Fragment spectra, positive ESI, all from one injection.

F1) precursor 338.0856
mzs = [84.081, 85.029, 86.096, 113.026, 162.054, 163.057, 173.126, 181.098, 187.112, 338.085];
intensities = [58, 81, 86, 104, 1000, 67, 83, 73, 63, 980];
assignment = ["C5H10N+", "C4H5O2+", "", "", "C9H8NO2+", "", "", "", "", "C15H16NO8+ (precursor)"]
ID: Likely formula C15H15NO8 ([M+H]+, ion C15H16NO8+). Retention time: 225 s.

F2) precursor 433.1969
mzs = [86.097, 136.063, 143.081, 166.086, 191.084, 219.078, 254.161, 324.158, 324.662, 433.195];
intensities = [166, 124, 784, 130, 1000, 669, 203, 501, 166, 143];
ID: Fragments with one fitting formula: 166.086 C9H12NO2+, 86.097 C5H12N+. Commonly read as 86.097 (leucine or isoleucine immonium), though other structures fit. Tentative formulas, best first: C22H29N2O7+, score 0.13. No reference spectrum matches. Retention time: 230 s.

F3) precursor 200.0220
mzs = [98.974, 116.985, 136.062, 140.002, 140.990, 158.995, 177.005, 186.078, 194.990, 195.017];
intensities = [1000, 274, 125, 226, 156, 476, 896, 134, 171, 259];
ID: Likely calcium adduct ion: CaC6H10NO4+. Retention time: 230 s.

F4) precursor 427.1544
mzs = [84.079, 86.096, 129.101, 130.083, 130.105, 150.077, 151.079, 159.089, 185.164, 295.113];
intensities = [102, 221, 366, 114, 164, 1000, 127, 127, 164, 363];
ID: Fragments with one fitting formula: 86.096 C5H12N+. Commonly read as 86.096 (leucine or isoleucine immonium), though other structures fit. No formula scored well. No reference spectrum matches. Retention time: 232 s.

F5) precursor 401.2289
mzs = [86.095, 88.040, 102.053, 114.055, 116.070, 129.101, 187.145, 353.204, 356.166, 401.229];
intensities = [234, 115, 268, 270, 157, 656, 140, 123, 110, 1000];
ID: Fragments with one fitting formula: 116.070 C5H10NO2+, 114.055 C5H8NO2+. No formula scored well. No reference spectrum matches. Retention time: 225 s.

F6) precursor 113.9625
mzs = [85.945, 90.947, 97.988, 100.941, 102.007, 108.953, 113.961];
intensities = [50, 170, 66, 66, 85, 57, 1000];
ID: Likely inorganic or metal-containing ion. Retention time: 232 s.

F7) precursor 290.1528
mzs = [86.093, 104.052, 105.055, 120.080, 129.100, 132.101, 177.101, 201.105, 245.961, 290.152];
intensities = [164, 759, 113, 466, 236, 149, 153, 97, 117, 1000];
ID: Fragments with one fitting formula: 120.080 C8H10N+. Commonly read as 120.080 (phenylalanine immonium), though other structures fit. No formula scored well. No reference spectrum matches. Retention time: 231 s.

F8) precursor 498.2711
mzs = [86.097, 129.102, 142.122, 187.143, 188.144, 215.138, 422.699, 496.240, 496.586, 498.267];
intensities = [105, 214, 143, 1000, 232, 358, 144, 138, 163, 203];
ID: Fragments with one fitting formula: 142.122 C8H16NO+, 129.102 C6H13N2O+. No formula scored well. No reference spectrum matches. Retention time: 230 s.

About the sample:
Source: Mus musculus
Mass spectrometer: Bruker impact HD (Q-TOF)
Preparation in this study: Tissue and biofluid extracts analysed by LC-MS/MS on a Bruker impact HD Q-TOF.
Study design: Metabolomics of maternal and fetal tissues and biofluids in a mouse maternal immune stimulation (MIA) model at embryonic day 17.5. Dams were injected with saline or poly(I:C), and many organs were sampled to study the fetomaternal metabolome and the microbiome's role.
Time: embryonic day 17.5
Study: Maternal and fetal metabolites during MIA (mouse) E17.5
